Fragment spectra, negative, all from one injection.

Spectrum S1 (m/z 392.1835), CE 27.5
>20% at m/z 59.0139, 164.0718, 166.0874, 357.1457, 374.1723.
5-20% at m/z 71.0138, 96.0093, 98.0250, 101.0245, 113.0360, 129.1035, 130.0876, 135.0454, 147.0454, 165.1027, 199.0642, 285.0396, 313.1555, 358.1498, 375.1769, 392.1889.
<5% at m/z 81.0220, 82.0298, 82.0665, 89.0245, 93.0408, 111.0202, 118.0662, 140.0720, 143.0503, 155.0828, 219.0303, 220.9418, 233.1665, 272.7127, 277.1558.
[M-H]- of C19H27N3O6; a weak lead is Asp-Leu-Phe, CC(C)CC(NC(=O)C(N)CC(=O)O)C(=O)NC(Cc1ccccc1)C(=O)O or something close to it. Likely class: Polypeptides.
Ranked candidates for C19H27N3O6 [M-H]-: Asp-Ile-Phe, CCC(C)C(NC(=O)C(N)CC(=O)O)C(=O)NC(Cc1ccccc1)C(=O)O: 0.20; Asp-Leu-Phe, CC(C)CC(NC(=O)C(N)CC(=O)O)C(=O)NC(Cc1ccccc1)C(=O)O: 0.13; none of these: 0.67
Peaks: 374.1723 C19H24N3O5-; 357.1457 C19H21N2O5-; 277.1558 C15H21N2O3-; 219.0303 C11H7O5-; 166.0874 C9H12NO2-; 164.0718 C9H10NO2-; 147.0454 C9H7O2-; 140.0720 C7H10NO2-; 135.0454 C8H7O2-; 130.0876 C6H12NO2-; 129.1035 C6H13N2O-; 118.0662 C8H8N-; 113.0360 C4H5N2O2-; 111.0202 C4H3N2O2-; 101.0245 C4H5O3-; 98.0250 C4H4NO2-; 96.0093 C4H2NO2-; 71.0138 C3H3O2-; 59.0139 C2H3O2-

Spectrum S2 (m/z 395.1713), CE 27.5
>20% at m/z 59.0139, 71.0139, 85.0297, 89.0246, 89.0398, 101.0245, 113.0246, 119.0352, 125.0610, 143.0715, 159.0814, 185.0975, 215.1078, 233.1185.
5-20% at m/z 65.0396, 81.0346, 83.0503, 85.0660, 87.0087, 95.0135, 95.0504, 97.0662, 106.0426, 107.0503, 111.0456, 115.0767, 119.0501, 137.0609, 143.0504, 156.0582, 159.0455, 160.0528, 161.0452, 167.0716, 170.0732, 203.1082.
[M-H]- of C20H28O8; probably Lobetyolin, CC=CC#CC#CC(O)C(C=CCCCO)OC1OC(CO)C(O)C(O)C1O or a near isomer. Likely class: Fatty Acyls.
Ranked candidates for C20H28O8 [M-H]-: Lobetyolin, CC=CC#CC#CC(O)C(C=CCCCO)OC1OC(CO)C(O)C(O)C1O: 0.33; CC=CC#CC#CC(OC1OC(CO)C(O)C(O)C1O)C(O)C=CCCCO: 0.05; none of these: 0.62
Peaks: 233.1185 C14H17O3-; 215.1078 C14H15O2-; 203.1082 C13H15O2-; 185.0975 C13H13O-; 167.0716 C9H11O3-; 161.0452 C6H9O5-; 160.0528 C10H8O2-•; 159.0814 C11H11O-; 159.0455 C10H7O2-; 156.0582 C11H8O-•; 143.0715 C7H11O3-; 143.0504 C10H7O-; 137.0609 C8H9O2-; 125.0610 C7H9O2-; 119.0501 C8H7O-; 119.0352 C4H7O4-; 115.0767 C6H11O2-; 113.0246 C5H5O3-; 111.0456 C6H7O2-; 107.0503 C7H7O-; 106.0426 C7H6O-•; 101.0245 C4H5O3-; 97.0662 C6H9O-; 95.0504 C6H7O-; 95.0135 C5H3O2-; 89.0398 C7H5-; 89.0246 C3H5O3-; 87.0087 C3H3O3-; 85.0660 C5H9O-; 85.0297 C4H5O2-; 83.0503 C5H7O-; 81.0346 C5H5O-; 71.0139 C3H3O2-; 65.0396 C5H5-; 59.0139 C2H3O2-

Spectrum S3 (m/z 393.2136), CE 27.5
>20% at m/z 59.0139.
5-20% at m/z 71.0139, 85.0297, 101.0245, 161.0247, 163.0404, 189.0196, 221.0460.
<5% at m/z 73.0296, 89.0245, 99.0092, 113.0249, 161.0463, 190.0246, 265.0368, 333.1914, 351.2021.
C18H33O9-; most likely C18H34O9 as [M-H]-. No structure assigned.
Peaks: 163.0404 C9H7O3-; 161.0247 C9H5O3-; 113.0249 C5H5O3-; 101.0245 C4H5O3-; 85.0297 C4H5O2-; 71.0139 C3H3O2-; 59.0139 C2H3O2-

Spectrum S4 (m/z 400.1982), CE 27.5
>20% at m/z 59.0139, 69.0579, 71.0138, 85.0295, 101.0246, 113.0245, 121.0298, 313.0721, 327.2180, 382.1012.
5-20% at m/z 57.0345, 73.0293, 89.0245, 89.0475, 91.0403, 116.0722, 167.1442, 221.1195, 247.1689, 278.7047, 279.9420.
Ion formula probably C19H30NO8-.
Peaks: 221.1195 C13H17O3-; 167.1442 C11H19O-; 121.0298 C7H5O2-; 116.0722 C5H10NO2-; 113.0245 C5H5O3-; 101.0246 C4H5O3-; 91.0403 C3H7O3-; 89.0245 C3H5O3-; 85.0295 C4H5O2-; 73.0293 C3H5O2-; 71.0138 C3H3O2-; 59.0139 C2H3O2-; 57.0345 C3H5O-

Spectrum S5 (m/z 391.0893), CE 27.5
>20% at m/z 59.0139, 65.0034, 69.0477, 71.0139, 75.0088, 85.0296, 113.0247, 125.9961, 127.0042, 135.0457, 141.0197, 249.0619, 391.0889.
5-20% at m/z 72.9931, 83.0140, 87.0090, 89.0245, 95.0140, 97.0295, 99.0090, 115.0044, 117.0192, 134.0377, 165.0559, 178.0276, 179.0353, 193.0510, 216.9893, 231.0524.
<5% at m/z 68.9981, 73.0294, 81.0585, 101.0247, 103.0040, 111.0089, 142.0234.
Fragments with one fitting formula: 141.0197 C6H5O4-, 127.0042 C5H3O4-, 115.0044 C4H3O4-, 113.0247 C5H5O3-, 99.0090 C4H3O3-, 97.0295 C5H5O2-, 95.0140 C5H3O2-, 89.0245 C3H5O3-, 87.0090 C3H3O3-, 85.0296 C4H5O2-, 83.0140 C4H3O2-, 75.0088 C2H3O3-, 72.9931 C2HO3-, 71.0139 C3H3O2-, 59.0139 C2H3O2-. Ranked ion formulas (unconfirmed): C15H19O12- (95% of fragment height). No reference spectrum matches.

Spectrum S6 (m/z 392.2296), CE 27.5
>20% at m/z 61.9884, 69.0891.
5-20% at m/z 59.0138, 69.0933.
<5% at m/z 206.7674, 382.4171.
Fragments with one fitting formula: 59.0138 C2H3O2-. Ranked ion formulas (unconfirmed): C18H34NO8- (52% of fragment height). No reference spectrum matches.

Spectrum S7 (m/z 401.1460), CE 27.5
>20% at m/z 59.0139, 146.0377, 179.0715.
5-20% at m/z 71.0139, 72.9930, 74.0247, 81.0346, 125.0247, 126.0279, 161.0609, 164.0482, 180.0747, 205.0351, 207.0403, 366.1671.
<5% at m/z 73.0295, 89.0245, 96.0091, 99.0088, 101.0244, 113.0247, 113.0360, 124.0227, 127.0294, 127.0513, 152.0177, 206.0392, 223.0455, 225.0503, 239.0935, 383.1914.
[M+CH3COO]- of C16H22O8; a weak lead is coniferin, COc1cc(C=CCO)ccc1OC1OC(CO)C(O)C(O)C1O or something close to it. Likely class: Organooxygen compounds.
Ranked candidates for C16H22O8 [M+CH3COO]-: coniferin, COc1cc(C=CCO)ccc1OC1OC(CO)C(O)C(O)C1O: 0.62; COc1ccc(C=CCO)cc1OC1OC(CO)C(O)C(O)C1O: 0.03; none of these: 0.35
Peaks: 205.0351 C7H9O7-; 179.0715 C10H11O3-; 164.0482 C9H8O3-•; 161.0609 C10H9O2-; 146.0377 C9H6O2-•; 125.0247 C6H5O3-; 113.0247 C5H5O3-; 89.0245 C3H5O3-; 81.0346 C5H5O-; 72.9930 C2HO3-; 71.0139 C3H3O2-; 59.0139 C2H3O2-

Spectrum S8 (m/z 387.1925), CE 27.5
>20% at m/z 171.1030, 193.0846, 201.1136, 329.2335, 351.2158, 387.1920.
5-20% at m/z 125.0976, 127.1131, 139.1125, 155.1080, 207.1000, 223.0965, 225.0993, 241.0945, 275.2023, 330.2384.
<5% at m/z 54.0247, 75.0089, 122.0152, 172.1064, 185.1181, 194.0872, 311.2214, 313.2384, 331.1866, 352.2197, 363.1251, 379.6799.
Ion formula probably C21H27N2O5-.

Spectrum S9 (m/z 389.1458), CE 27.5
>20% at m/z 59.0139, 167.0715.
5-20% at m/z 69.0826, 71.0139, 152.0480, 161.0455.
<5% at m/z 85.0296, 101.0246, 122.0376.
[M+CH3COO]- of C15H22O8; a weak lead is COc1cc(CCO)ccc1OC1OC(CO)C(O)C(O)C1O or something close to it. Likely class: Organooxygen compounds.
Ranked candidates for C15H22O8 [M+CH3COO]-: COc1cc(CCO)ccc1OC1OC(CO)C(O)C(O)C1O: 0.61; none of these: 0.39
Peaks: 167.0715 C9H11O3-; 161.0455 C6H9O5-; 152.0480 C8H8O3-•; 71.0139 C3H3O2-; 59.0139 C2H3O2-

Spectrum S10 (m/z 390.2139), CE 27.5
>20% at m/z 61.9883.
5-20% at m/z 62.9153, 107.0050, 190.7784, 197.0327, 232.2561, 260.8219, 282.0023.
Ranked ion formulas (unconfirmed): C18H32NO8- (28% of fragment height). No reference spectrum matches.

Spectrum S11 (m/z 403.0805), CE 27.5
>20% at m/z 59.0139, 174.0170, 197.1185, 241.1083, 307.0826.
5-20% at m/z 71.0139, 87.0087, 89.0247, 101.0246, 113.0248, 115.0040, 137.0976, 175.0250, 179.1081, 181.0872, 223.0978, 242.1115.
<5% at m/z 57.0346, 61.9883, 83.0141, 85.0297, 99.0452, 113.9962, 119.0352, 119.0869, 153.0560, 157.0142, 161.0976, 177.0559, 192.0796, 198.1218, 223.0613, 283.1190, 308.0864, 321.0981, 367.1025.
Ion formula probably C17H20ClO9-.
Peaks: 307.0826 C15H15O7-; 241.1083 C12H17O5-; 223.0978 C12H15O4-; 197.1185 C11H17O3-; 181.0872 C10H13O3-; 179.1081 C11H15O2-; 177.0559 C10H9O3-; 175.0250 C6H7O6-; 174.0170 C6H6O6-•; 161.0976 C11H13O-; 137.0976 C9H13O-; 119.0352 C4H7O4-; 115.0040 C4H3O4-; 113.0248 C5H5O3-; 101.0246 C4H5O3-; 89.0247 C3H5O3-; 87.0087 C3H3O3-; 83.0141 C4H3O2-; 71.0139 C3H3O2-; 59.0139 C2H3O2-

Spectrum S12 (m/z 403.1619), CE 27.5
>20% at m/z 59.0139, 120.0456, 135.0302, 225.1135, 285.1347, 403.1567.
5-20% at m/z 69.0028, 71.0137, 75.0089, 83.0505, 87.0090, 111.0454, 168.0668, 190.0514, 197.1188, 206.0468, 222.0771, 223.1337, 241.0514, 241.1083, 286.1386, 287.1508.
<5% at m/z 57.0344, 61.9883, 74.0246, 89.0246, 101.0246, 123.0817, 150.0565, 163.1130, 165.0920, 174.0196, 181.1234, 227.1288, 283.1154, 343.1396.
C18H27O10-; most likely C18H28O10 as [M-H]-. No structure assigned.
Peaks: 287.1508 C14H23O6-; 285.1347 C14H21O6-; 241.1083 C12H17O5-; 225.1135 C12H17O4-; 223.1337 C13H19O3-; 197.1188 C11H17O3-; 163.1130 C11H15O-; 135.0302 C4H7O5-; 123.0817 C8H11O-; 111.0454 C6H7O2-; 89.0246 C3H5O3-; 87.0090 C3H3O3-; 83.0505 C5H7O-; 75.0089 C2H3O3-; 71.0137 C3H3O2-; 59.0139 C2H3O2-

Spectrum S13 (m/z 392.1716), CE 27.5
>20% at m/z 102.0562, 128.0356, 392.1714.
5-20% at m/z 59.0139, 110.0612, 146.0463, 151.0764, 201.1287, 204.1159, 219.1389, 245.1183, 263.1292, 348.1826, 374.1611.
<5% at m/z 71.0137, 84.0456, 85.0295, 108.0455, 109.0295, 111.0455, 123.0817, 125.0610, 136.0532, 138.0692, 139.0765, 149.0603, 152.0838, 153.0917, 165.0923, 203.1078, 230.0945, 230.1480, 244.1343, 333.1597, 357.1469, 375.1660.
[M-H]- of C20H27NO7; a weak lead is CC(C=CC1(O)C(C)=CC(=O)CC1(C)C)=CC(=O)NC(CCC(=O)O)C(=O)O or something close to it. Likely class: Prenol lipids.
Ranked candidates for C20H27NO7 [M-H]-: CC(C=CC1(O)C(C)=CC(=O)CC1(C)C)=CC(=O)NC(CCC(=O)O)C(=O)O: 0.32; none of these: 0.68
Peaks: 392.1714 precursor; 374.1611 C20H24NO6-; 348.1826 C19H26NO5-; 263.1292 C15H19O4-; 245.1183 C15H17O3-; 219.1389 C14H19O2-; 204.1159 C13H16O2-•; 203.1078 C13H15O2-; 201.1287 C14H17O-; 165.0923 C10H13O2-; 151.0764 C9H11O2-; 146.0463 C5H8NO4-; 128.0356 C5H6NO3-; 125.0610 C7H9O2-; 110.0612 C6H8NO-; 109.0295 C6H5O2-; 108.0455 C6H6NO-; 102.0562 C4H8NO2-; 71.0137 C3H3O2-; 59.0139 C2H3O2-

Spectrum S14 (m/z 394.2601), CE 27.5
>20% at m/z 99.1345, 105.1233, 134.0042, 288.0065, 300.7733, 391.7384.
Ion formula probably C22H36NO5-. Much of the strong signal is not assigned to this ion.

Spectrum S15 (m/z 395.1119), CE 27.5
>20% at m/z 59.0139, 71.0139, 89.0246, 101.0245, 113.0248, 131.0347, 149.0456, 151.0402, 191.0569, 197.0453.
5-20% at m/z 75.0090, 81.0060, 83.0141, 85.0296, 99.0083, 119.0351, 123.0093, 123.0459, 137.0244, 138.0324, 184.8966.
Fragments with one fitting formula: 137.0244 C7H5O3-, 123.0459 C7H7O2-, 119.0351 C4H7O4-, 113.0248 C5H5O3-, 101.0245 C4H5O3-, 89.0246 C3H5O3-, 85.0296 C4H5O2-, 83.0141 C4H3O2-, 75.0090 C2H3O3-, 71.0139 C3H3O2-, 59.0139 C2H3O2-. No formula scored well. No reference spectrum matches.

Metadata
Organism listed for the study: Platycodon grandiflorus
Acquired on: Q Exactive
Title: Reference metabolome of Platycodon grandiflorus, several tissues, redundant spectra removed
